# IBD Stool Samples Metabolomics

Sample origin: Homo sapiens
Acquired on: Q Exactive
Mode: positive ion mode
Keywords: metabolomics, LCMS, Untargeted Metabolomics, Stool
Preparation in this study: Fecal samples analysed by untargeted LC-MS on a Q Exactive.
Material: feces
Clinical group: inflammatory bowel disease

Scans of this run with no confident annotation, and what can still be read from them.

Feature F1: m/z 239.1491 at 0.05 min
strong (>30%): 89.0598 [C4H9O2+] 133.0863 [C6H13O3+]
medium (5-30%): 57.0704 [C4H9+] 71.0859 [C5H11+] 73.0288 [C3H5O2+] 84.9598 90.0633 100.1120 133.1017 139.0755 [C8H11O2+] 167.1067 [C10H15O2+ loss of H8O4] 176.9599 195.1234 [C8H19O5+ loss of C2H4O] 217.1826
Assignment: Tentatively pentaethylene glycol, OCCOCCOCCOCCOCCO (C10H22O6, [M+H]+). Likely class: Organooxygen compounds. Confidence 0.65.
Ranked candidates for C10H22O6 [M+H]+: pentaethylene glycol, OCCOCCOCCOCCOCCO (0.65) | something else (0.35)

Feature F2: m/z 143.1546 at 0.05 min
strong (>30%): 72.0811 [C4H10N+ loss of C4H9N] 100.1122 [C6H14N+ loss of C2H5N] 114.1154
medium (5-30%): 84.9598 85.0762 [C4H9N2+ loss of C4H10] 98.0966 [C6H12N+ loss of C2H7N] 101.1156 115.1187 120.0239 122.0195 143.1546 [C8H19N2+ precursor]
weak (<5%): 102.9704 114.9678 121.9664
Assignment: Likely formula C8H18N2 ([M+H]+, ion C8H19N2+). Confidence 0.82.

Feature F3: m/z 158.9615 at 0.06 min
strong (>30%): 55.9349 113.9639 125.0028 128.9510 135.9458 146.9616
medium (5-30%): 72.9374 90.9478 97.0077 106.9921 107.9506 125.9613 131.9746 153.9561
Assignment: Likely inorganic or metal-containing ion. Confidence 0.80.

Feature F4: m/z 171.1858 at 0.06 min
strong (>30%): 100.1122 [C6H14N+ loss of C4H9N] 148.9773
medium (5-30%): 72.0811 [C4H10N+ loss of C6H13N] 86.0966 [C5H12N+ loss of C5H11N] 89.9399 101.1156 107.9506 125.9613 128.1437 [C8H18N+ loss of C2H5N] 130.9668 142.1468 149.9407 171.1858 [C10H23N2+ precursor]
weak (<5%): 113.1075
Assignment: Likely formula C10H22N2 ([M+H]+, ion C10H23N2+). Confidence 0.87.
Ranked candidates for C10H22N2 [M+H]+: N,N,N',N'-tetraethylethene-1,2-diamine, CCN(C=CN(CC)CC)CC (0.17) | something else (0.83)

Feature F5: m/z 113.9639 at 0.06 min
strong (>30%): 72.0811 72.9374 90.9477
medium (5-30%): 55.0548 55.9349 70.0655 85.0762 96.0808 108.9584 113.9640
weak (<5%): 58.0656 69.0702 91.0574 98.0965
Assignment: Probably not a sample metabolite as such: iron adduct ion, FeC2H4NO+. A better scan would help confirm this. Confidence 0.95.

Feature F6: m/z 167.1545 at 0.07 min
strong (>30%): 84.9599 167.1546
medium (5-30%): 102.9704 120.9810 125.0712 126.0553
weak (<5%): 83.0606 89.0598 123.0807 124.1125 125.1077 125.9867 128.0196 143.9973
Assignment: Tentative composition C10H19N2+. The call may need more than this one scan.

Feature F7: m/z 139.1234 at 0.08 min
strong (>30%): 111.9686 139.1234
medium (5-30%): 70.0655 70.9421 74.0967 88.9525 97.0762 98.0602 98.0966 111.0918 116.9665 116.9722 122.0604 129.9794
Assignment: Tentative composition C8H15N2+. The call may need more than this one scan.

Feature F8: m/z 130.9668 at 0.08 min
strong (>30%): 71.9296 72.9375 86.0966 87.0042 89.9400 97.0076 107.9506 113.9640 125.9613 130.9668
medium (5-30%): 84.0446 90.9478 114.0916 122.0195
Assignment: Probably not a sample metabolite as such: iron adduct ion, FeC2H5NO2+. Confidence 0.97.

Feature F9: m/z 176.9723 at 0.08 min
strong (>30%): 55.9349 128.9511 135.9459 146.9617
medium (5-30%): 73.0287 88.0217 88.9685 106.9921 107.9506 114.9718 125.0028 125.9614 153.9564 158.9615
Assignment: Likely inorganic or metal-containing ion. Confidence 0.80.

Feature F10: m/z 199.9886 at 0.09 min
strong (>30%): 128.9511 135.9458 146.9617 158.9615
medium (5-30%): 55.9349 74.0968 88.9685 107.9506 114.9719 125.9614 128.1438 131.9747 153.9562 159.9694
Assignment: Likely inorganic or metal-containing ion. Confidence 0.80.

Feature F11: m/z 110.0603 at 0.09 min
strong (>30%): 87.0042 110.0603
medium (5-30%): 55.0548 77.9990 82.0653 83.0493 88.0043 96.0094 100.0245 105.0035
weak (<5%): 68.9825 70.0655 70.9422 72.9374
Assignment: Tentative composition C6H8NO+. A better scan would help confirm this. Some main peaks are unassigned, so the spectrum may be mixed.

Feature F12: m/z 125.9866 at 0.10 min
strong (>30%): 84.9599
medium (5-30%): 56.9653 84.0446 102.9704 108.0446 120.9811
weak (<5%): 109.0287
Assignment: Probably not a sample metabolite as such: calcium adduct ion, CaC3H4NO2+. Confidence 0.65.

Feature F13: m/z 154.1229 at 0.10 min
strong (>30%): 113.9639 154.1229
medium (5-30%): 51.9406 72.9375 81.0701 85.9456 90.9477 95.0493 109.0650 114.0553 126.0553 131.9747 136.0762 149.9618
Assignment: Tentative composition C9H16NO+. A better scan would help confirm this. Some main peaks are unassigned, so the spectrum may be mixed.

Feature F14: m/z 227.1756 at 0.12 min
strong (>30%): 90.9767 100.1122 [C6H14N+] 209.1653 [C12H21N2O+ loss of H2O] 227.1754 [C12H23N2O2+ precursor]
medium (5-30%): 83.0858 [C6H11+] 101.1156 128.9511 163.9406 181.9508 186.9567 210.1682
weak (<5%): 95.0856 [C7H11+] 135.9458 167.0698
Assignment: Tentative composition C12H23N2O2+. Confidence 0.81.
Ranked candidates for C12H22N2O2 [M+H]+: 1,8-diazacyclotetradecane-2,7-dione, O=C1CCCCC(=O)NCCCCCCN1 (0.24) | something else (0.76)

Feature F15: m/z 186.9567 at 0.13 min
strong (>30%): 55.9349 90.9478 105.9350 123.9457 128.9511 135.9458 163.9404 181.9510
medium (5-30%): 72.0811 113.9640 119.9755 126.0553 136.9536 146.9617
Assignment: Likely inorganic or metal-containing ion. Confidence 0.80.

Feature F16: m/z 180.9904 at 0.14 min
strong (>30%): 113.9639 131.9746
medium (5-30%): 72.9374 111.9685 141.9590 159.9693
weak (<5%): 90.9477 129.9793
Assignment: Likely inorganic or metal-containing ion. Confidence 0.80.

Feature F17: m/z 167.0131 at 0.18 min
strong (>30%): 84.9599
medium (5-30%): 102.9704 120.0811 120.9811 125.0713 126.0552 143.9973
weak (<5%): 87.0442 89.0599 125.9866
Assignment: Probably not a sample metabolite as such: calcium adduct ion, CaC5H7N2O2+. Confidence 0.65.

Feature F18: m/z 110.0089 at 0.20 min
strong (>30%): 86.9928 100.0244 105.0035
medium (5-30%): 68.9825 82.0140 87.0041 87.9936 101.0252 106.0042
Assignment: Probably not a sample metabolite as such: magnesium adduct ion, MgC3H4NO2+. Confidence 0.96.

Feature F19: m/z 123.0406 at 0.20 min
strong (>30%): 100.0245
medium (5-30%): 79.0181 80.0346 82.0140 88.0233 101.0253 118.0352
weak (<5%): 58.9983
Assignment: Probably not a sample metabolite as such: magnesium adduct ion, MgC4H7N2O+. Confidence 0.60.

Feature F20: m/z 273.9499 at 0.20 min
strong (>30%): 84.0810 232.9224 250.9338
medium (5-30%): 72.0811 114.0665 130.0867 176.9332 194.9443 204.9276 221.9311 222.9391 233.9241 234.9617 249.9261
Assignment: Likely inorganic or metal-containing ion. Confidence 0.80.

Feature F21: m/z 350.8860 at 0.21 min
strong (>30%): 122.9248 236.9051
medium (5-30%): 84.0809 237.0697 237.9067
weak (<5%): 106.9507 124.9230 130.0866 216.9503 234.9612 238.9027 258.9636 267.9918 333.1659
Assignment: Likely inorganic or metal-containing ion. A better scan would help confirm this. Confidence 0.78.

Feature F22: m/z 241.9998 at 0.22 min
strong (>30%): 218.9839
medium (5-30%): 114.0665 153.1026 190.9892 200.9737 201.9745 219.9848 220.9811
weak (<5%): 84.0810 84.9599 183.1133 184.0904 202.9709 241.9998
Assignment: Likely inorganic or metal-containing ion. A better scan would help confirm this. Confidence 0.78.

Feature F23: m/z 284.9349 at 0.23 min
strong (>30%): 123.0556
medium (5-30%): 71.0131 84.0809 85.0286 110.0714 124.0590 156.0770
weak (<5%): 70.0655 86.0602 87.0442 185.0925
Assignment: Low-mass fragments fit 84.0809 C5H10N+, 71.0131 C3H3O2+. No formula scored well. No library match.

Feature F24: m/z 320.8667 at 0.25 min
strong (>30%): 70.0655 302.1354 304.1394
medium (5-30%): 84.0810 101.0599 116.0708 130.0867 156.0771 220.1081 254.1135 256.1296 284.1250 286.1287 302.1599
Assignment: Likely inorganic or metal-containing ion. A better scan would help confirm this. Confidence 0.70.

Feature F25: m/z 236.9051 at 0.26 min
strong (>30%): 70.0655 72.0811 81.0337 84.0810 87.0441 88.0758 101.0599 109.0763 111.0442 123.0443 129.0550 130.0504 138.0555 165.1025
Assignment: No formula scored well. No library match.

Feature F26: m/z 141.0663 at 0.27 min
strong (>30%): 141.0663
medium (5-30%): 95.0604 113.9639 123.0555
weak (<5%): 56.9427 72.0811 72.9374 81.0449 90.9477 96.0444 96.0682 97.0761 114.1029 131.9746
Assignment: Likely formula C6H8N2O2 ([M+H]+, ion C6H9N2O2+).

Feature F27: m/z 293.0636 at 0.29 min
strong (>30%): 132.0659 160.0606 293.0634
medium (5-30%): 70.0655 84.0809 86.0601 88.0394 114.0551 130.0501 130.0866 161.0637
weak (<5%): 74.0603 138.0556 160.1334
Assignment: Composition C12H14NaO7+; not identified further. This ion alone may not settle the call. Some main peaks are unassigned, so the spectrum may be mixed.

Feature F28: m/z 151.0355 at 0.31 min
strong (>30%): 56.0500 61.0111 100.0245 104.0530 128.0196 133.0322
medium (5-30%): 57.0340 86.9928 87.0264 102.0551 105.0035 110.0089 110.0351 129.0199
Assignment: Probably not a sample metabolite as such: magnesium adduct ion, MgC5H7N2O2+. A better scan would help confirm this. Confidence 0.77.

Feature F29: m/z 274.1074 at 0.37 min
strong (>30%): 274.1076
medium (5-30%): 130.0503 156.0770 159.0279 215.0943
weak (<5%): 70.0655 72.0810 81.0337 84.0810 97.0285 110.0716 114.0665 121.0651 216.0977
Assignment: Low-mass fragments fit 156.0770 C6H10N3O2+, 130.0503 C5H8NO3+, 121.0651 C8H9O+, 114.0665 C4H8N3O+, 110.0716 C5H8N3+, 97.0285 C5H5O2+, 84.0810 C5H10N+, 81.0337 C5H5O+, 72.0810 C4H10N+, 70.0655 C4H8N+. No formula scored well. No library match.
